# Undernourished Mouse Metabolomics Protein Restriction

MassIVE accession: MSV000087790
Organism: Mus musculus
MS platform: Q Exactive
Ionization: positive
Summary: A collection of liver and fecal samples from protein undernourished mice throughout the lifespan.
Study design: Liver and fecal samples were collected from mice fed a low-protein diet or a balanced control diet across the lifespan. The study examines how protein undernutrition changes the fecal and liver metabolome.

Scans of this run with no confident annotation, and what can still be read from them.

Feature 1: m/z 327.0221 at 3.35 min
70.0651 20
86.0963 5
116.0705 5
162.0119 79 C7H4N3S+
190.0074 17
213.1232 8
233.0125 86 C9H5N4O2S+
234.0194 5
246.0198 6
247.0282 12 C10H7N4O2S+
261.0072 85
264.9839 11 C9H5N4O2S2+
265.9923 5
309.0108 100 C11H9N4O3S2+
Assignment: Tentatively Hirudonucleodisulfide b, CSc1c(C(O)CO)sc2nc3[nH]c(=O)[nH]c(=O)c3nc12 (C11H10N4O4S2, [M+H]+). Class: Pteridines and derivatives. Confidence 0.67.
Candidates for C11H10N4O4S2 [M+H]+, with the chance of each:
- Hirudonucleodisulfide b, CSc1c(C(O)CO)sc2nc3[nH]c(=O)[nH]c(=O)c3nc12, p=67%
- something else, p=33%

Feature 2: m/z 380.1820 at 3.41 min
55.0544 8 C4H7+
56.0497 2
70.0651 9 C4H8N+
72.0807 73 C4H10N+
84.0807 4
86.0963 7 C5H12N+
120.0807 100 C8H10N+
129.1022 3
171.1488 3
199.1437 3
201.1247 2
219.1490 30 C13H19N2O+
247.1440 17 C14H19N2O2+
281.1126 11 C13H17N2O5+
Assignment: Tentatively Val-Phe-Asp, CC(C)C(N)C(=O)NC(Cc1ccccc1)C(=O)NC(CC(=O)O)C(=O)O or a related isomer (C18H25N3O6, [M+H]+). Class: Polypeptides. Confidence 0.64.
Candidates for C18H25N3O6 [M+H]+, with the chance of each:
- Val-Phe-Asp, CC(C)C(N)C(=O)NC(Cc1ccccc1)C(=O)NC(CC(=O)O)C(=O)O, p=64%
- something else, p=36%

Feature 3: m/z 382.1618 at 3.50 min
70.0652 24 C4H8N+
72.0808 39 C4H10N+
74.0600 83 C3H8NO+
84.0444 27 C4H6NO+
86.0964 56 C5H12N+
120.0808 92 C8H10N+
123.0440 27 C7H7O2+
129.0659 36 C5H9N2O2+
144.0655 23 C6H10NO3+
166.0859 58 C9H12NO2+
171.0765 45 C7H11N2O3+
173.1280 22 C8H17N2O2+
189.0869 54 C7H13N2O4+
217.0817 100 C8H13N2O5+
Assignment: Tentatively Asp-Thr-Phe, CC(O)C(NC(=O)C(N)CC(=O)O)C(=O)NC(Cc1ccccc1)C(=O)O or a related isomer (C17H23N3O7, [M+H]+). Confidence 0.52.
Candidates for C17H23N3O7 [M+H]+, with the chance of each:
- Thr-Asp-Phe, CC(O)C(N)C(=O)NC(CC(=O)O)C(=O)NC(Cc1ccccc1)C(=O)O, p=11%
- Asp-Thr-Phe, CC(O)C(NC(=O)C(N)CC(=O)O)C(=O)NC(Cc1ccccc1)C(=O)O, p=7%
- Glu-Ser-Phe, NC(CCC(=O)O)C(=O)NC(CO)C(=O)NC(Cc1ccccc1)C(=O)O, p=3%
- something else, p=79%

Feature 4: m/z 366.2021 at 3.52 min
55.0544 5 C4H7+
72.0807 42 C4H10N+
84.0443 14 C4H6NO+
86.0964 30 C5H12N+
102.0549 21 C4H8NO2+
120.0807 100 C8H10N+
155.0816 9 C7H11N2O2+
166.0861 18 C9H12NO2+
173.0919 18 C7H13N2O3+
182.0809 6 C9H12NO3+
185.1288 10 C9H17N2O2+
201.0868 15 C8H13N2O4+
219.1492 25 C13H19N2O+
247.1441 12 C14H19N2O2+
Assignment: Tentatively Val-Phe-Thr, CC(C)C(N)C(=O)NC(Cc1ccccc1)C(=O)NC(C(=O)O)C(C)O or a related isomer (C18H27N3O5, [M+H]+). Class: Polypeptides. Confidence 0.66.
Candidates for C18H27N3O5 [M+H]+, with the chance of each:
- Val-Phe-Thr, CC(C)C(N)C(=O)NC(Cc1ccccc1)C(=O)NC(C(=O)O)C(C)O, p=66%
- something else, p=34%

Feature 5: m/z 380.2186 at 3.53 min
55.0545 5 C4H7+
70.0651 10 C4H8N+
72.0807 100 C4H10N+
84.0443 2
84.0808 4
86.0963 10 C5H12N+
110.0712 6 C5H8N3+
116.0708 2
136.0759 5 C8H10NO+
165.0547 3
171.1490 33 C9H19N2O+
182.0813 6 C9H12NO3+
199.1440 26 C10H19N2O2+
281.1472 3
Assignment: [M+H]+ of C19H29N3O5; probably Val-Val-Tyr, CC(C)C(N)C(=O)NC(C(=O)NC(Cc1ccc(O)cc1)C(=O)O)C(C)C or a near isomer. Class: Polypeptides. Confidence 0.71.
Candidates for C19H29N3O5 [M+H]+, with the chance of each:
- Val-Val-Tyr, CC(C)C(N)C(=O)NC(C(=O)NC(Cc1ccc(O)cc1)C(=O)O)C(C)C, p=71%
- something else, p=29%

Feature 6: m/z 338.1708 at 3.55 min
56.0497 18 C3H6N+
74.0600 86 C3H8NO+
83.0603 10 C4H7N2+
84.0443 10 C4H6NO+
84.0805 12 C5H10N+
86.0963 10 C5H12N+
100.0757 37 C5H10NO+
101.0709 27 C4H9N2O+
110.0601 8 C6H8NO+
120.0807 78 C8H10N+
127.0864 8 C6H11N2O+
145.0971 100 C6H13N2O2+
166.0863 64 C9H12NO2+
173.0919 96 C7H13N2O3+
Assignment: Tentatively Thr-Ala-Phe, CC(NC(=O)C(N)C(C)O)C(=O)NC(Cc1ccccc1)C(=O)O or a related isomer (C16H23N3O5, [M+H]+). Confidence 0.52.
Candidates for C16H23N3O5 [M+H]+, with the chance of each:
- Thr-Ala-Phe, CC(NC(=O)C(N)C(C)O)C(=O)NC(Cc1ccccc1)C(=O)O, p=27%
- Ala-Thr-Phe, CC(N)C(=O)NC(C(=O)NC(Cc1ccccc1)C(=O)O)C(C)O, p=5%
- something else, p=68%

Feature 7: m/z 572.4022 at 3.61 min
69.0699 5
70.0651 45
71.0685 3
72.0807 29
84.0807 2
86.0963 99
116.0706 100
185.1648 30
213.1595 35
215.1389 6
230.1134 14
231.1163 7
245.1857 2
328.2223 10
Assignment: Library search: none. No confident formula. By mass alone: 116.0706 C5H10NO2+, 86.0963 C5H12N+, 72.0807 C4H10N+, 70.0651 C4H8N+.

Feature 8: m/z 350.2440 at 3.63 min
58.0653 3
70.0651 10 C4H8N+
72.0807 14 C4H10N+
84.0805 3
86.0962 4 C5H12N+
100.0756 4 C5H10NO+
107.0490 62 C7H7O+
128.1071 9 C7H14NO+
133.0646 8 C9H9O+
149.0596 11 C9H9O2+
171.1486 3
199.1441 2
206.1174 96 C12H16NO2+
350.2430 100 C19H32N3O3+ (precursor)
Assignment: Likely formula C19H31N3O3 ([M+H]+, ion C19H32N3O3+). Confidence 0.72.
Candidates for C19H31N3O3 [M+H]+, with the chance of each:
- CCC(=O)NCCCCNCCCNC(=O)CCc1ccc(O)cc1 (in silico), p=17%
- something else, p=83%

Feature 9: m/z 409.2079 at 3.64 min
70.0651 10 C4H8N+
72.0809 13 C4H10N+
84.0807 10 C5H10N+
86.0964 100 C5H12N+
87.0552 7 C3H7N2O+
136.0757 20 C8H10NO+
138.0913 11 C8H12NO+
141.1020 14 C7H13N2O+
143.1180 9 C7H15N2O+
155.1178 24 C8H15N2O+
182.0813 10 C9H12NO3+
183.1126 16 C9H15N2O2+
200.1393 77 C9H18N3O2+
228.1341 33 C10H18N3O3+
Assignment: Tentatively Asn-Ile-Tyr, CCC(C)C(NC(=O)C(N)CC(N)=O)C(=O)NC(Cc1ccc(O)cc1)C(=O)O or a related isomer (C19H28N4O6, [M+H]+). Class: Polypeptides. Confidence 0.52.
Candidates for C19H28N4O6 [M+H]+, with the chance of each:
- Asn-Ile-Tyr, CCC(C)C(NC(=O)C(N)CC(N)=O)C(=O)NC(Cc1ccc(O)cc1)C(=O)O, p=17%
- Asn-Leu-Tyr, CC(C)CC(NC(=O)C(N)CC(N)=O)C(=O)NC(Cc1ccc(O)cc1)C(=O)O, p=4%
- Ile-Asn-Tyr, CCC(C)C(N)C(=O)NC(CC(N)=O)C(=O)NC(Cc1ccc(O)cc1)C(=O)O, p=4%
- something else, p=75%

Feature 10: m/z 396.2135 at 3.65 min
56.0497 11 C3H6N+
58.0654 7 C3H8N+
70.0652 12 C4H8N+
74.0600 38 C3H8NO+
84.0444 8 C4H6NO+
86.0964 100 C5H12N+
101.0711 18 C4H9N2O+
136.0758 20 C8H10NO+
142.1225 20 C8H16NO+
165.0550 12 C9H9O3+
182.0813 18 C9H12NO3+
187.1441 98 C9H19N2O2+
215.1391 63 C10H19N2O3+
283.1282 10 C13H19N2O5+
Assignment: Likely formula C19H29N3O6 ([M+H]+, ion C19H30N3O6+). Class: Polypeptides. Confidence 0.99.
Candidates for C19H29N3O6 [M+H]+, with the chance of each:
- Thr-Leu-Tyr, CC(C)CC(NC(=O)C(N)C(C)O)C(=O)NC(Cc1ccc(O)cc1)C(=O)O, p=27%
- Thr-Ile-Tyr, CCC(C)C(NC(=O)C(N)C(C)O)C(=O)NC(Cc1ccc(O)cc1)C(=O)O, p=11%
- something else, p=62%

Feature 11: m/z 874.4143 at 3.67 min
60.0446 20 C2H6NO+
70.0651 100 C4H8N+
84.0443 28 C4H6NO+
86.0963 24 C5H12N+
102.0549 38 C4H8NO2+
126.0549 17 C6H8NO2+
154.0499 19 C7H8NO3+
189.0869 46 C7H13N2O4+
212.1031 20 C9H14N3O3+
217.0818 55 C8H13N2O5+
317.1453 75
346.1240 19
459.2077 24
558.2767 23
Assignment: Likely formula C36H59N9O16 ([M+H]+, ion C36H60N9O16+). Confidence 0.84.

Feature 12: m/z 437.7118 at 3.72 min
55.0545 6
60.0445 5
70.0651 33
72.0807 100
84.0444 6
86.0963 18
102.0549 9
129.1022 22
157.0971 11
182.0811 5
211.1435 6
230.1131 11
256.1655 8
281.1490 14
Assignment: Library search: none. No confident formula. By mass alone: 157.0971 C7H13N2O2+, 129.1022 C6H13N2O+, 102.0549 C4H8NO2+, 86.0963 C5H12N+, 84.0444 C4H6NO+, 72.0807 C4H10N+, 70.0651 C4H8N+, 55.0545 C4H7+.

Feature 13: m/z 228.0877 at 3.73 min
55.0545 2
55.9346 2
61.0108 22 C2H5S+
86.0961 1
89.0419 100 C4H9S+
105.9344 1
128.9507 1
163.9398 1
228.0872 35 C11H18NS2+ (precursor)
Assignment: Ion formula probably C11H18NS2+. Confidence 0.74.

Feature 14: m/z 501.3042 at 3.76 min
70.0652 29 C4H8N+
72.0807 58 C4H10N+
83.0602 20 C4H7N2+
84.0443 42 C4H6NO+
84.0807 20 C5H10N+
86.0963 100 C5H12N+
115.0864 26 C5H11N2O+
130.0499 22 C5H8NO3+
143.0813 43 C6H11N2O2+
147.0765 46 C5H11N2O3+
196.1448 21 C10H18N3O+
214.1190 32 C9H16N3O3+
242.1492 19 C11H20N3O3+
260.1600 23 C11H22N3O4+
Assignment: Ion formula probably C22H41N6O7+. Another ion of the same compound would help confirm this. Confidence 0.74.

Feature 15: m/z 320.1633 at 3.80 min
56.0497 8 C3H6N+
61.0108 4
70.0651 28 C4H8N+
72.0809 6 C4H10N+
86.0964 100 C5H12N+
104.0528 19
116.0706 16 C5H10NO2+
120.0808 13 C8H10N+
127.0865 9 C6H11N2O+
133.0316 9
143.1179 69 C7H15N2O+
150.0583 40
155.0815 5 C7H11N2O2+
171.1127 20 C8H15N2O2+
Assignment: Ion formula probably C16H22N3O4+. Confidence 0.72.
Candidates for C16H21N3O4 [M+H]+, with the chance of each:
- Pro-Gly-Phe, O=C(CNC(=O)C1CCCN1)NC(Cc1ccccc1)C(=O)O, p=13%
- Phe-Pro-Gly, NC(Cc1ccccc1)C(=O)N1CCCC1C(=O)NCC(=O)O, p=8%
- Gly-Pro-Phe, NCC(=O)N1CCCC1C(=O)NC(Cc1ccccc1)C(=O)O, p=6%
- something else, p=73%

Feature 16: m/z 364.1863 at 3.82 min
70.0651 100 C4H8N+
72.0809 5 C4H10N+
74.0599 12 C3H8NO+
86.0964 7 C5H12N+
107.0491 4
116.0705 3
120.0807 9 C8H10N+
153.1017 3
166.0862 4 C9H12NO2+
171.1127 13 C8H15N2O2+
199.1076 11 C9H15N2O3+
206.1172 5 C12H16NO2+
263.1384 28 C14H19N2O3+
364.1857 20 C18H26N3O5+ (precursor)
Assignment: [M+H]+ of C18H25N3O5; probably Thr-Pro-Phe, CC(O)C(N)C(=O)N1CCCC1C(=O)NC(Cc1ccccc1)C(=O)O or a near isomer. Class: Polypeptides. Confidence 0.73.
Candidates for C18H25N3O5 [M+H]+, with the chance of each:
- Thr-Pro-Phe, CC(O)C(N)C(=O)N1CCCC1C(=O)NC(Cc1ccccc1)C(=O)O, p=73%
- something else, p=27%

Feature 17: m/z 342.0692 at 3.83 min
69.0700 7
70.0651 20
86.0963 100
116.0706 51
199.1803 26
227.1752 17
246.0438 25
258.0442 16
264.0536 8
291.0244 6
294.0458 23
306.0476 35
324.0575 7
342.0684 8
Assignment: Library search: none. No confident formula. Mass differences fit 2 H2O to 306.0476. By mass alone: 116.0706 C5H10NO2+, 86.0963 C5H12N+, 70.0651 C4H8N+, 69.0700 C5H9+.

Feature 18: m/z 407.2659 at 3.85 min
56.0496 2
70.0651 6 C4H8N+
72.0807 4 C4H10N+
84.0807 100 C5H10N+
86.0963 21 C5H12N+
101.1073 4
120.0811 5 C8H10N+
129.1022 63 C6H13N2O+
152.1430 2
197.1647 5 C11H21N2O+
213.1596 3
242.1865 9 C12H24N3O2+
279.1691 4
407.2645 35 C21H35N4O4+ (precursor)
Assignment: Likely formula C21H34N4O4 ([M+H]+, ion C21H35N4O4+). Class: Polypeptides. Confidence 0.98.
Candidates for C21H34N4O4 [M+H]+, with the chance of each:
- Lys-Leu-Phe, CC(C)CC(NC(=O)C(N)CCCCN)C(=O)NC(Cc1ccccc1)C(=O)O, p=17%
- Lys-Ile-Phe, CCC(C)C(NC(=O)C(N)CCCCN)C(=O)NC(Cc1ccccc1)C(=O)O, p=12%
- Leu-Lys-Phe, CC(C)CC(N)C(=O)NC(CCCCN)C(=O)NC(Cc1ccccc1)C(=O)O, p=5%
- something else, p=66%

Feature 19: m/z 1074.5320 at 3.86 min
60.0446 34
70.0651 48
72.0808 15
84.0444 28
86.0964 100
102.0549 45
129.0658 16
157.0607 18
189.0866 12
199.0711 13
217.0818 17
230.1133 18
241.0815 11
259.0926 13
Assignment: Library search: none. No confident formula. By mass alone: 157.0607 C6H9N2O3+, 129.0658 C5H9N2O2+, 102.0549 C4H8NO2+, 86.0964 C5H12N+, 84.0444 C4H6NO+, 72.0808 C4H10N+, 70.0651 C4H8N+, 60.0446 C2H6NO+.

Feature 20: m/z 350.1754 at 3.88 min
56.0497 15 C3H6N+
60.0446 15 C2H6NO+
61.0107 11 C2H5S+
70.0652 10 C4H8N+
86.0964 24 C5H12N+
87.0552 37 C3H7N2O+
98.0599 9 C5H8NO+
104.0528 19 C4H10NS+
120.0808 10 C8H10N+
143.0815 100 C6H11N2O2+
149.0597 6 C9H9O2+
191.0847 63 C7H15N2O2S+
219.0796 37 C8H15N2O3S+
297.1109 7
Assignment: Likely formula C14H27N3O5S ([M+H]+, ion C14H28N3O5S+). Class: Carboxylic acids and derivatives. Confidence 0.96.
Candidates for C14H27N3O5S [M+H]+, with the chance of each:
- Ser-Met-Leu, CSCCC(NC(=O)C(N)CO)C(=O)NC(CC(C)C)C(=O)O, p=20%
- Ser-Met-Ile, CCC(C)C(NC(=O)C(CCSC)NC(=O)C(N)CO)C(=O)O, p=10%
- something else, p=70%

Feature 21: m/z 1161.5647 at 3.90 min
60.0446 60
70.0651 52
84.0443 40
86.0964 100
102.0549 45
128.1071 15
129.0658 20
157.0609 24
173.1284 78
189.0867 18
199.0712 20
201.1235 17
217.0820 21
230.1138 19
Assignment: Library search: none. No confident formula. By mass alone: 173.1284 C8H17N2O2+, 157.0609 C6H9N2O3+, 129.0658 C5H9N2O2+, 128.1071 C7H14NO+, 102.0549 C4H8NO2+, 86.0964 C5H12N+, 84.0443 C4H6NO+, 70.0651 C4H8N+, 60.0446 C2H6NO+.

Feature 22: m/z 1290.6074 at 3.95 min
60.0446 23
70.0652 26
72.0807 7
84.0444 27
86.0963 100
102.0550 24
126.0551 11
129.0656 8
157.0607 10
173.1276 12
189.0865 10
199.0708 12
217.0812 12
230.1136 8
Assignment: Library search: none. No confident formula. By mass alone: 157.0607 C6H9N2O3+, 129.0656 C5H9N2O2+, 126.0551 C6H8NO2+, 102.0550 C4H8NO2+, 86.0963 C5H12N+, 84.0444 C4H6NO+, 72.0807 C4H10N+, 70.0652 C4H8N+, 60.0446 C2H6NO+.

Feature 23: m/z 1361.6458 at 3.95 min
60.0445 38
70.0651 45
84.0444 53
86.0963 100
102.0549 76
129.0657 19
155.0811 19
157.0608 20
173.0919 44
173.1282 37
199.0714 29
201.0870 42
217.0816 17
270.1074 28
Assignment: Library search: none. No confident formula. By mass alone: 173.0919 C7H13N2O3+, 157.0608 C6H9N2O3+, 129.0657 C5H9N2O2+, 102.0549 C4H8NO2+, 86.0963 C5H12N+, 84.0444 C4H6NO+, 70.0651 C4H8N+, 60.0445 C2H6NO+.

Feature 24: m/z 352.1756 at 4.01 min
72.0807 5
81.0698 5 C6H9+
105.0697 19 C8H9+
107.0492 34 C7H7O+
120.0809 6
133.0647 100 C9H9O+
137.0597 9 C8H9O2+
161.0595 34 C10H9O2+
179.0701 11 C10H11O3+
197.0809 10 C10H13O4+
253.0858 6 C16H13O3+
255.1009 35 C16H15O3+
281.1168 81 C18H17O3+
299.1277 8 C18H19O4+
Assignment: Likely formula C18H22O6 ([M+NH4]+, ion C18H26NO6+). Confidence 0.85.

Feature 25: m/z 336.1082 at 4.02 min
72.0807 27
107.0492 10 C7H7O+
109.0647 3
119.0491 5 C8H7O+
120.0808 10
123.0440 100 C7H7O2+
135.0439 12 C8H7O2+
137.0234 16 C7H5O3+
143.1178 22
165.0544 10 C9H9O3+
166.0858 5 C9H12NO2+
171.1128 10
301.0707 3
319.0806 9 C16H15O7+
Assignment: Ion formula probably C16H18NO7+. Confidence 0.62.

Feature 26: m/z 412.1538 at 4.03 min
56.0497 85 C3H6N+
61.0108 54 C2H5S+
88.0392 11 C3H6NO2+
104.0527 100 C4H10NS+
120.0807 93 C8H10N+
126.0549 14 C6H8NO2+
166.0862 44 C9H12NO2+
174.0583 21 C7H12NO2S+
175.0870 12 C10H11N2O+
201.0693 28
219.0797 29
235.1073 23 C12H15N2O3+
247.0742 84
281.1128 49 C13H17N2O5+
Assignment: [M+H]+ of C18H25N3O6S; probably Met-Asp-Phe, CSCCC(N)C(=O)NC(CC(=O)O)C(=O)NC(Cc1ccccc1)C(=O)O or a near isomer. Class: Polypeptides. Confidence 0.73.
Candidates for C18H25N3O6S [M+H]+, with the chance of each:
- Met-Asp-Phe, CSCCC(N)C(=O)NC(CC(=O)O)C(=O)NC(Cc1ccccc1)C(=O)O, p=73%
- something else, p=27%

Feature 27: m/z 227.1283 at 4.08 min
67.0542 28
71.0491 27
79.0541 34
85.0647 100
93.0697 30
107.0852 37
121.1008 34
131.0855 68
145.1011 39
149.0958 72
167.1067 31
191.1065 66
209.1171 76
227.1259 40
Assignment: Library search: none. No confident formula. Mass differences fit H2O to 209.1171, 2 H2O to 191.1065, C2H4O2 to 167.1067. By mass alone: 149.0958 C10H13O+, 121.1008 C9H13+, 107.0852 C8H11+, 93.0697 C7H9+, 85.0647 C5H9O+, 79.0541 C6H7+, 71.0491 C4H7O+, 67.0542 C5H7+.

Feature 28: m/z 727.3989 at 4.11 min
70.0651 100 C4H8N+
72.0807 21 C4H10N+
84.0443 7 C4H6NO+
86.0963 27 C5H12N+
102.0548 8 C4H8NO2+
127.0865 25 C6H11N2O+
141.1018 6 C7H13N2O+
155.0813 48 C7H11N2O2+
186.1237 5 C8H16N3O2+
197.1286 6 C10H17N2O2+
256.1288 6 C11H18N3O4+
284.1237 36 C12H18N3O5+
397.2062 14
514.2863 63 C23H40N5O8+
Assignment: Ion formula probably C32H55N8O11+. Confidence 0.64.

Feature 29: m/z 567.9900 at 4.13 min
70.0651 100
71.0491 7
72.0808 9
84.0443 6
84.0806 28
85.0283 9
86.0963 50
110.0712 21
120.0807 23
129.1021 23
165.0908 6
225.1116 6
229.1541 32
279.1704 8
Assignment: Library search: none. No confident formula. By mass alone: 129.1021 C6H13N2O+, 120.0807 C8H10N+, 110.0712 C5H8N3+, 86.0963 C5H12N+, 85.0283 C4H5O2+, 84.0806 C5H10N+, 84.0443 C4H6NO+, 72.0808 C4H10N+, 71.0491 C4H7O+, 70.0651 C4H8N+.
